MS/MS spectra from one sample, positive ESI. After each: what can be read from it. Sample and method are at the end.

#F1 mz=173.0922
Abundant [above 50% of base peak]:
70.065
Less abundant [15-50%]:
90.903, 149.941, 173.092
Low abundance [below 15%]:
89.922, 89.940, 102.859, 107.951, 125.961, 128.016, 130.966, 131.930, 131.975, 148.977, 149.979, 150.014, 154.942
Likely formula C7H12N2O3 ([M+H]+, ion C7H13N2O3+). Class: Carboxylic acids and derivatives. A better scan would help confirm this. Elutes at 68 s.
Possible structures for C7H12N2O3 [M+H]+ (probability): H-pro-gly-oh, O=C(O)CNC(=O)C1CCCN1 0.30; not listed 0.70

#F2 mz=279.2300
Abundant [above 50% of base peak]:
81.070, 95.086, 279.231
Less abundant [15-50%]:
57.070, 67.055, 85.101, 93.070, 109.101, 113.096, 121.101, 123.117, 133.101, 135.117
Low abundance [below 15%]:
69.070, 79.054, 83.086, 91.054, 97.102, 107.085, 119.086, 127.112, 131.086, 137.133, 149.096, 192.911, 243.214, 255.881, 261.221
Low-mass fragments fit 109.101 C8H13+, 95.086 C7H11+, 67.055 C5H7+. No confident formula. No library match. Elutes at 304 s.

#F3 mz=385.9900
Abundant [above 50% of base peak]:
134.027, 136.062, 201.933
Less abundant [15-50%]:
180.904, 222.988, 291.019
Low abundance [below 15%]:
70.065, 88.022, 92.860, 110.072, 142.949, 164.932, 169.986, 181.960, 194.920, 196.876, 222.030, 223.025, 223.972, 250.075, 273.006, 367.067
Low-mass fragments fit 136.062 C5H6N5+, 110.072 C5H8N3+, 70.065 C4H8N+. No confident formula. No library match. Elutes at 15 s.

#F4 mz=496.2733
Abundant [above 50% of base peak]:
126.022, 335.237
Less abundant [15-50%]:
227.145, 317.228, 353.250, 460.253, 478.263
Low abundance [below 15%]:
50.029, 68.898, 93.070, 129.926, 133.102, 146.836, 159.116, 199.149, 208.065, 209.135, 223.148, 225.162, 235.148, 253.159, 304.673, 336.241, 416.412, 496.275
Losses from the precursor: H2O to 478.263, 2 H2O to 460.253. [M+H-H2O]+ of C26H43NO7S; a weak lead is 7-oxo-taurodeoxycholate, CC(CCC(=O)NCCS(=O)(=O)O)C1CCC2C3C(=O)CC4CC(O)CCC4(C)C3CC(O)C12C or something close to it. Class: Steroids and steroid derivatives. Elutes at 235 s.
Possible structures (probability): 7-oxo-taurodeoxycholate, CC(CCC(=O)NCCS(=O)(=O)O)C1CCC2C3C(=O)CC4CC(O)CCC4(C)C3CC(O)C12C as [M+H-H2O]+ 0.28; CC(CCC(=O)NCCS(=O)(=O)O)C1CCC2C3=CCC4CC(O)CCC4(C)C3CC(=O)C21C as [M+H]+ (in silico) 0.09; not listed 0.63

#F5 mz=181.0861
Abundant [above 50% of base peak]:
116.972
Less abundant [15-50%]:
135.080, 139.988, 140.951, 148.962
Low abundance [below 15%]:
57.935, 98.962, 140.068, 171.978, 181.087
Losses from the precursor: CH2O2 to 135.080. Tentative composition C10H13O3+. Some main peaks are unassigned, so the spectrum may be mixed. Elutes at 236 s.

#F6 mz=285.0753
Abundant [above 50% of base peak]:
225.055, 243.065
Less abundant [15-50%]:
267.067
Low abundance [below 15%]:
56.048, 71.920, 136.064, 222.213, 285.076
Losses from the precursor: C2H2O to 243.065, C2H4O2 to 225.055. Tentative composition C16H13O5+. Elutes at 219 s.

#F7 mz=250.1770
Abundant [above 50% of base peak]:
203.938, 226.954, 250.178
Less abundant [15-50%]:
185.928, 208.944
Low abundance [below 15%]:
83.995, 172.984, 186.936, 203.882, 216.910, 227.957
Reads as inorganic or metal-containing ion. Elutes at 286 s.

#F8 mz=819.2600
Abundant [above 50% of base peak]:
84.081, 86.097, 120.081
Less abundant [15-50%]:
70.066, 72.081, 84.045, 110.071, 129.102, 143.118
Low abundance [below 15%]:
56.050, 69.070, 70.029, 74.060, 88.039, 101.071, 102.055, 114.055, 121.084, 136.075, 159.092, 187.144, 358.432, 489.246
Low-mass fragments fit 120.081 C8H10N+, 86.097 C5H12N+, 84.081 C5H10N+. No confident formula. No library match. Elutes at 249 s.

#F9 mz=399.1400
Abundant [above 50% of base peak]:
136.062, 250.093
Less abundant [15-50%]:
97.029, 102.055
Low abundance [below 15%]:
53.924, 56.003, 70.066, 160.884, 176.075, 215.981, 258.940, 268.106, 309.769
Low-mass fragments fit 136.062 C5H6N5+, 102.055 C4H8NO2+, 97.029 C5H5O2+. No confident formula. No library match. Elutes at 25 s.

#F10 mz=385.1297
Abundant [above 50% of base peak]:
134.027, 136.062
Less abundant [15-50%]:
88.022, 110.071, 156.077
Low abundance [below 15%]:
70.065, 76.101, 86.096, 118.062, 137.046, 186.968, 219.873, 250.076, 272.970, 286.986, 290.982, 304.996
Likely S-adenosylhomocysteine, Nc1ncnc2c1ncn2C1OC(CSCCC(N)C(=O)O)C(O)C1O (C14H20N6O5S, [M+H]+). Class: 5'-deoxyribonucleosides. Elutes at 21 s.
Possible structures for C14H20N6O5S [M+H]+ (probability): S-adenosylhomocysteine, Nc1ncnc2c1ncn2C1OC(CSCCC(N)C(=O)O)C(O)C1O 0.87; not listed 0.13

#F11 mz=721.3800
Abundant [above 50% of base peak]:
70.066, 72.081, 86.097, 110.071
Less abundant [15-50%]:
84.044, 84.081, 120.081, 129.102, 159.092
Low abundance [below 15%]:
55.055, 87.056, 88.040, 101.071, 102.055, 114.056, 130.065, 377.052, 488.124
Low-mass fragments fit 110.071 C5H8N3+, 86.097 C5H12N+, 70.066 C4H8N+. No confident formula. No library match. Elutes at 240 s.

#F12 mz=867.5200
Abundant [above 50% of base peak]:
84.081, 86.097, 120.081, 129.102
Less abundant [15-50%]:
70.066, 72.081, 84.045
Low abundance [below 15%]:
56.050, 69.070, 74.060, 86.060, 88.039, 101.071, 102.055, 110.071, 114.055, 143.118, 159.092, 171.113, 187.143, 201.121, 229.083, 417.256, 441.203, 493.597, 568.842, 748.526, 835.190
Low-mass fragments fit 120.081 C8H10N+, 86.097 C5H12N+, 84.081 C5H10N+. No confident formula. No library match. Elutes at 248 s.

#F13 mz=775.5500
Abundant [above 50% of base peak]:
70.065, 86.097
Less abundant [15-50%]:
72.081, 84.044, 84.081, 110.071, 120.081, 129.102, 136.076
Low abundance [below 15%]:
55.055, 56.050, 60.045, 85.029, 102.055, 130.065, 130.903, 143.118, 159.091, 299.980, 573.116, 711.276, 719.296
Low-mass fragments fit 86.097 C5H12N+, 84.081 C5H10N+, 70.065 C4H8N+. No confident formula. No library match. Elutes at 267 s.

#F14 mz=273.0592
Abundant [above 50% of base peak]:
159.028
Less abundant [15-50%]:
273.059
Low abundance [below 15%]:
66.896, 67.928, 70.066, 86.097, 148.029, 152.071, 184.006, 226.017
Likely formula C10H10N4O4 ([M+Na]+, ion C10H10N4NaO4+). Elutes at 31 s.
Possible structures for C10H10N4O4 [M+Na]+ (probability): O=c1[nH]cnc2c1ncn2C1OC(CO)C2OC21 0.09; O=c1[nH]cnc2c1ncn2C1OC(CO)=CC1O 0.03; not listed 0.88

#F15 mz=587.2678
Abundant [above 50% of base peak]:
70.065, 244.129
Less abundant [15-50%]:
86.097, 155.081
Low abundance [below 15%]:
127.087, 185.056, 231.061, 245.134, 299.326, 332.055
Tentative composition C24H39N6O11+. Elutes at 136 s.

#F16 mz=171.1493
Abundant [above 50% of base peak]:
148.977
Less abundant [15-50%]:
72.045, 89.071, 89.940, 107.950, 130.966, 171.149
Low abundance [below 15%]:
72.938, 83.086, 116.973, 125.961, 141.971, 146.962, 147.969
Tentative composition C9H19N2O+. Some main peaks are unassigned, so the spectrum may be mixed. Elutes at 79 s.

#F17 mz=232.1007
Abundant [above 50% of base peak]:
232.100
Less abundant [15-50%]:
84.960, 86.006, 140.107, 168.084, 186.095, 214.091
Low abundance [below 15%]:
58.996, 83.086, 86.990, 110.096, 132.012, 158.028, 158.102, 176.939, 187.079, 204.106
Losses from the precursor: H2O to 214.091, CO to 204.106, CH2O2 to 186.095, CH2O2 + H2O to 168.084. Tentative composition C10H18NO3S+. Elutes at 208 s.
Possible structures for C10H17NO3S [M+H]+ (probability): CCCCCC(=O)C1NC(C(=O)O)CS1 (in silico) 0.17; not listed 0.83

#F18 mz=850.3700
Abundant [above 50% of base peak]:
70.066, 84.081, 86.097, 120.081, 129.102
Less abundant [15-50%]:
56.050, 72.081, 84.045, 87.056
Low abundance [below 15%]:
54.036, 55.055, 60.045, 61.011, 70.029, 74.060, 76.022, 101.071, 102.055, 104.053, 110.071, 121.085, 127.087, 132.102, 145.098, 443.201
Low-mass fragments fit 120.081 C8H10N+, 86.097 C5H12N+, 70.066 C4H8N+. No confident formula. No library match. Elutes at 244 s.

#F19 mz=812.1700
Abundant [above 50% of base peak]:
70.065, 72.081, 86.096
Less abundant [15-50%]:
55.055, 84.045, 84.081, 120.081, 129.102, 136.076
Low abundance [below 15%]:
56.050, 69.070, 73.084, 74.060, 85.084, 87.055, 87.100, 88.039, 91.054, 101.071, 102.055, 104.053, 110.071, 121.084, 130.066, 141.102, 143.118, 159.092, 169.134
Low-mass fragments fit 86.096 C5H12N+, 72.081 C4H10N+, 70.065 C4H8N+. No confident formula. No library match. Elutes at 279 s.

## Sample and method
Sample origin: Mus musculus
Acquired on: Q Exactive
Sample: extract: methanol-water (1:1); material: kidney; method: C18 reverse phase, positive ESI, Q Exactive; sex: female
Dataset: ABX 3D Mouse Plates 17-21
MassIVE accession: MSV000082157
